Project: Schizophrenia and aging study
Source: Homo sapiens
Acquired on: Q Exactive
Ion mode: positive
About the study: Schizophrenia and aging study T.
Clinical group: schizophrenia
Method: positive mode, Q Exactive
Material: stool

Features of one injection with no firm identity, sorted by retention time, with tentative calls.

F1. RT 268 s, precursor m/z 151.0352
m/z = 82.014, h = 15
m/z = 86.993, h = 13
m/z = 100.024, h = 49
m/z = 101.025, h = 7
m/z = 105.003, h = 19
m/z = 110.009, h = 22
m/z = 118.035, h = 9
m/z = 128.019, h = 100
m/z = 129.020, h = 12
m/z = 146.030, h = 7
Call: Reads as magnesium adduct ion (MgC5H7N2O2+). Estimated probability 0.79.

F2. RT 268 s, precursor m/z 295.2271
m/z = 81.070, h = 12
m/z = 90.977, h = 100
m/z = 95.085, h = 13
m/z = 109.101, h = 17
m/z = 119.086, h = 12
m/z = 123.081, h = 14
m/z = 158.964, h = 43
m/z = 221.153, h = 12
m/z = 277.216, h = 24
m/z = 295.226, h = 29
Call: C18H31O3+; most likely C18H30O3 as [M+H]+. No structure assigned.

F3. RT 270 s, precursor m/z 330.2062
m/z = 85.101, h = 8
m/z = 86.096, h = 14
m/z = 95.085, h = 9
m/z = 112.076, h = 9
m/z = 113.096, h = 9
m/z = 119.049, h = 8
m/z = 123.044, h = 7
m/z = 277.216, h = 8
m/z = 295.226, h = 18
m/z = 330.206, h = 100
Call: C20H28NO3+; most likely C20H27NO3 as [M+H]+. No structure assigned. Estimated probability 0.87.
Assigned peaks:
- 85.101 C6H13+
- 86.096 C5H12N+
- 95.085 C7H11+
- 112.076 C6H10NO+
- 113.096 C7H13O+
- 119.049 C8H7O+
- 123.044 C7H7O2+
- 330.206 precursor
Candidates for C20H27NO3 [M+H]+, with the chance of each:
- 0.22 O=C(C=CCCCCC=Cc1ccc(O)c(O)c1)N1CCCCC1 (in silico)
- 0.78 none of these

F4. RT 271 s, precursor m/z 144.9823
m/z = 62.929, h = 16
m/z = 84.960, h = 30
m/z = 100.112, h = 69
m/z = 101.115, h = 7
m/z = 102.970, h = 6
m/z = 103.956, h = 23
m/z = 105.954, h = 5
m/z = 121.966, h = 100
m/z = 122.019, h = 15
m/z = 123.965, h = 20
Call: Reads as inorganic or metal-containing ion. Estimated probability 0.80.

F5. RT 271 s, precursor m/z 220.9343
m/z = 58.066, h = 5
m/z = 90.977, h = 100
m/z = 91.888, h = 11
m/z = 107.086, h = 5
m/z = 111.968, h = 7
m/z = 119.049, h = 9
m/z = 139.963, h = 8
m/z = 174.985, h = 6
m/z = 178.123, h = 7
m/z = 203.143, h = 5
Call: Reads as inorganic or metal-containing ion. Estimated probability 0.80.

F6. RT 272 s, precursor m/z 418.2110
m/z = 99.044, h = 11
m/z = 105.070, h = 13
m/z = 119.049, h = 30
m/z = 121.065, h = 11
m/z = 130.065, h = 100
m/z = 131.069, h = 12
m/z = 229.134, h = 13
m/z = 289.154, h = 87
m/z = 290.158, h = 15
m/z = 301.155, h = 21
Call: C25H28N3O3+; most likely C25H27N3O3 as [M+H]+. No structure assigned. This scan alone may not settle the call. Estimated probability 0.74.
Assigned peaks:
- 99.044 C5H7O2+
- 105.070 C8H9+
- 119.049 C8H7O+
- 121.065 C8H9O+
- 130.065 C9H8N+
- 229.134 C14H17N2O+
- 289.154 C16H21N2O3+
- 301.155 C17H21N2O3+

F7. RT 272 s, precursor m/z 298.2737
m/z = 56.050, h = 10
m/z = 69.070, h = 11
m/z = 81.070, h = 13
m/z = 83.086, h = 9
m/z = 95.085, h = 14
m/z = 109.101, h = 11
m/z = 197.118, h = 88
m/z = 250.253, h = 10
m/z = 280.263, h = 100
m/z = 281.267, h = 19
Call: C18H36NO2+; most likely C18H35NO2 as [M+H]+. No structure assigned. Estimated probability 0.89.
Assigned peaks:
- 56.050 C3H6N+
- 69.070 C5H9+
- 81.070 C6H9+
- 83.086 C6H11+
- 95.085 C7H11+
- 109.101 C8H13+
- 250.253 C17H32N+ loss of CH4O2
- 280.263 C18H34NO+ loss of H2O

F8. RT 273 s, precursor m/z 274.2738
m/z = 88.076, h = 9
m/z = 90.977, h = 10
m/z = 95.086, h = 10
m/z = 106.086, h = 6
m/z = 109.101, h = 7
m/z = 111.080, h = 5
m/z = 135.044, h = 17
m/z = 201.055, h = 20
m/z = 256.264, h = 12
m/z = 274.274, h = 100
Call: Best ion formula, uncertain: C16H36NO2+.

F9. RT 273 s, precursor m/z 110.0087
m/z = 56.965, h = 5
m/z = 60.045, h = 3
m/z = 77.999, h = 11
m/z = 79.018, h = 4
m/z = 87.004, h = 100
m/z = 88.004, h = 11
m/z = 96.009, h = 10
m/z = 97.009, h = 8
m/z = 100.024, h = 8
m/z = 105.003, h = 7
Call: Reads as magnesium adduct ion (MgC3H4NO2+). Estimated probability 0.94.

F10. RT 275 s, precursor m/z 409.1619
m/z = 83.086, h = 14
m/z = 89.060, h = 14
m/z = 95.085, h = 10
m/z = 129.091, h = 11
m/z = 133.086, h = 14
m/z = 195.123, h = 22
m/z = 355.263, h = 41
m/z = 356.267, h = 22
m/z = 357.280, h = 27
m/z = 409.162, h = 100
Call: Best ion formula, uncertain: C22H26NaO6+. This scan alone may not settle the call. Estimated probability 0.79.
Assigned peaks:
- 83.086 C6H11+
- 95.085 C7H11+
- 129.091 C7H13O2+
- 195.123 C8H19O5+
- 409.162 precursor

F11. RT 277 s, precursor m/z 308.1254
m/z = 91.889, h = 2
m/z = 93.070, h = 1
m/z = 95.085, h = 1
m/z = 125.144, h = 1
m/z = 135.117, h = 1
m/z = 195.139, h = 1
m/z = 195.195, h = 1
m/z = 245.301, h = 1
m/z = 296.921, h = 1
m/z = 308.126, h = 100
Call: Ion formula C17H19NNaO3+; adduct and structure open. This ion alone may not settle the call.

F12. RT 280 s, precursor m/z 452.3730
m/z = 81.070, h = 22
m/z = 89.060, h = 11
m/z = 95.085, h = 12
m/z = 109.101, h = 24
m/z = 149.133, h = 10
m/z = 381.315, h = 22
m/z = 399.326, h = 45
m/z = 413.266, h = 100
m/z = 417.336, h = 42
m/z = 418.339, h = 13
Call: Best ion formula, uncertain: C27H50NO4+. Estimated probability 0.61.
Assigned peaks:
- 81.070 C6H9+
- 95.085 C7H11+
- 109.101 C8H13+
- 149.133 C11H17+
- 381.315 C27H41O+ loss of H9NO3
- 399.326 C27H43O2+ loss of 2 H2O + NH3
- 417.336 C27H45O3+ loss of H2O + NH3

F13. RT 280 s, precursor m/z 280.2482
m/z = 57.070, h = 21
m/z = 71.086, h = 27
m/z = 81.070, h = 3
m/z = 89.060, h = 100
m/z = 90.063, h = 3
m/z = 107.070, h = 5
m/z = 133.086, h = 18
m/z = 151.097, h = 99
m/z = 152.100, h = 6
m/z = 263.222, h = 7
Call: Tentatively 2-[2-(2-octoxyethoxy)ethoxy]ethanol, CCCCCCCCOCCOCCOCCO (C14H30O4, [M+NH4]+). Likely class: Organooxygen compounds. Estimated probability 0.58.
Assigned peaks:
- 57.070 C4H9+
- 71.086 C5H11+
- 107.070 C4H11O3+
- 151.097 C6H15O4+
- 263.222 C14H31O4+ loss of NH3
Candidates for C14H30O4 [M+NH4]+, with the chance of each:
- 0.58 2-[2-(2-octoxyethoxy)ethoxy]ethanol, CCCCCCCCOCCOCCOCCO
- 0.03 2-[2-[2-(2-ethylhexoxy)ethoxy]ethoxy]ethanol, CCCCC(CC)COCCOCCOCCO
- 0.39 none of these

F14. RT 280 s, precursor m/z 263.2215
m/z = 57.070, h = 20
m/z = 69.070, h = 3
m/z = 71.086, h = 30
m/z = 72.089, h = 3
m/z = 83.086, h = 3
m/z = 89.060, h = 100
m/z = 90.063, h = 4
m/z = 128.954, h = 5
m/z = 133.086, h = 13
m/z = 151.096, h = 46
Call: Tentatively 2-[2-(2-octoxyethoxy)ethoxy]ethanol, CCCCCCCCOCCOCCOCCO (C14H30O4, [M+H]+). Likely class: Organooxygen compounds. Estimated probability 0.70.
Assigned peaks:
- 57.070 C4H9+
- 71.086 C5H11+
- 151.096 C6H15O4+
Candidates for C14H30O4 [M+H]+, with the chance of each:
- 0.70 2-[2-(2-octoxyethoxy)ethoxy]ethanol, CCCCCCCCOCCOCCOCCO
- 0.04 2-[2-[2-(2-ethylhexoxy)ethoxy]ethoxy]ethanol, CCCCC(CC)COCCOCCOCCO
- 0.26 none of these

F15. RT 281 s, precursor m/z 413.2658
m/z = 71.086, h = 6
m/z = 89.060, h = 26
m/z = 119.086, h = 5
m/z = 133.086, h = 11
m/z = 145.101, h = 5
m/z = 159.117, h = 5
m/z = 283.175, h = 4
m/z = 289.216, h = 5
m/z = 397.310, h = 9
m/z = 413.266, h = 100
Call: Best ion formula, uncertain: C24H38NaO4+. Estimated probability 0.86.
Assigned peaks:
- 71.086 C5H11+
- 119.086 C9H11+
- 145.101 C11H13+
- 159.117 C12H15+
- 289.216 C19H29O2+
- 413.266 precursor
Candidates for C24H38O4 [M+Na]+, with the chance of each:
- 0.20 Apocholic acid, CC(CCC(=O)O)C1CCC2=C3CCC4CC(O)CCC4(C)C3CC(O)C21C
- 0.80 none of these
